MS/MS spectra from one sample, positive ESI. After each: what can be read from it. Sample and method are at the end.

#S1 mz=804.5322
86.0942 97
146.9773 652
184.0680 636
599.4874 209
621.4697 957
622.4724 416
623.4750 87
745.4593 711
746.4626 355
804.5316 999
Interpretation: Mass differences fit C3H9N to 745.4593. Low-mass fragments fit 86.0942 C5H12N+. Formula: undetermined. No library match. Eluted at 9.2 min.

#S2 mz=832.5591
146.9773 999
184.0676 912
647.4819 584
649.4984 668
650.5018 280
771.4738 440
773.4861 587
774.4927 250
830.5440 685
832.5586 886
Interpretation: Mass differences fit C3H9N to 773.4861. Formula: undetermined. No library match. Eluted at 9.2 min.

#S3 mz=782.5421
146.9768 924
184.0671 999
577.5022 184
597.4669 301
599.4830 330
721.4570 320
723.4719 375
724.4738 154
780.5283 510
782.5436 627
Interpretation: Mass differences fit C3H9N to 723.4719. Formula: undetermined. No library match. Eluted at 9.6 min.

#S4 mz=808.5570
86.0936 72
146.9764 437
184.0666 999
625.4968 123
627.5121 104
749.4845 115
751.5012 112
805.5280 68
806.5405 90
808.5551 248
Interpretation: Tentative composition C42H83NO11P+. The call may need more than this one scan. Eluted at 9.7 min.

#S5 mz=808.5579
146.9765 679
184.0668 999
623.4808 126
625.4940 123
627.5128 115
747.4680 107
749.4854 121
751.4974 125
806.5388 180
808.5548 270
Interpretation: Tentative composition C42H83NO11P+. The call may need more than this one scan. Eluted at 9.7 min.

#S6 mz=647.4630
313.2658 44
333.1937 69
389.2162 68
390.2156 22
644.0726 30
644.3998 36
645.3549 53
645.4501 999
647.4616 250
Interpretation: Ranked ion formulas (unconfirmed): C35H68O8P+ (78% of fragment height). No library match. Eluted at 9.9 min.

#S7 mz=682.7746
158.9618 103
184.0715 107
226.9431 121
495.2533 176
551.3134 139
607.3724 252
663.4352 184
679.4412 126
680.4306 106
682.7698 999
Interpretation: Reads as inorganic or metal-containing ion. This scan alone may not settle the call. Eluted at 10.1 min.

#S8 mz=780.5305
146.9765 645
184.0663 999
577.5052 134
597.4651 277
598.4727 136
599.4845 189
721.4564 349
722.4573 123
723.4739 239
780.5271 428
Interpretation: Mass differences fit C3H9N to 721.4564. Formula: undetermined. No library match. Eluted at 10.3 min.

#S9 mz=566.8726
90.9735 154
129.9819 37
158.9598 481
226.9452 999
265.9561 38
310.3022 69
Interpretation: Reads as inorganic or metal-containing ion. Eluted at 10.4 min.

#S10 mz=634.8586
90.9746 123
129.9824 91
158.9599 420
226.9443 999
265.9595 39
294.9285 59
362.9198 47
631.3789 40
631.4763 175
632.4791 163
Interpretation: Reads as inorganic or metal-containing ion. Eluted at 10.6 min.

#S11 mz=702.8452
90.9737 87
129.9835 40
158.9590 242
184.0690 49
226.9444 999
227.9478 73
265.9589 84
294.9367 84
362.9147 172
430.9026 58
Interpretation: Reads as salt cluster ion (C7H14O21P2Na9+). This scan alone may not settle the call. Eluted at 10.6 min.

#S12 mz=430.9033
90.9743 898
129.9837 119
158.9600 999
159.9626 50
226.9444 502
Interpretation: Reads as inorganic or metal-containing ion. Eluted at 10.7 min.

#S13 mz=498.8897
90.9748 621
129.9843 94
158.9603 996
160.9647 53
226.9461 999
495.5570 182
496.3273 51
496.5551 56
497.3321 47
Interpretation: Reads as inorganic or metal-containing ion. Eluted at 10.7 min.

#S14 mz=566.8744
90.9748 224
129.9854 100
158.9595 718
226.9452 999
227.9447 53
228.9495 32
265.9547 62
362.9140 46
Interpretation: Reads as inorganic or metal-containing ion. Eluted at 10.8 min.

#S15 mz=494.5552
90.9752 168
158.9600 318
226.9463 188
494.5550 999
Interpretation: Reads as inorganic or metal-containing ion. Eluted at 10.8 min.

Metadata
Organism: Mus musculus
MS platform: impact
Study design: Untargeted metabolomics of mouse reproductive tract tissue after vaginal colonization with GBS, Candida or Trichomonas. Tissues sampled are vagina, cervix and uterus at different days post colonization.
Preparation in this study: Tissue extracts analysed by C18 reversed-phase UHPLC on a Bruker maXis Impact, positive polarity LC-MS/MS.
Sample metadata: material: uterus; treatment: Candida colonization; method: C18 RP-UHPLC positive maXis Impact
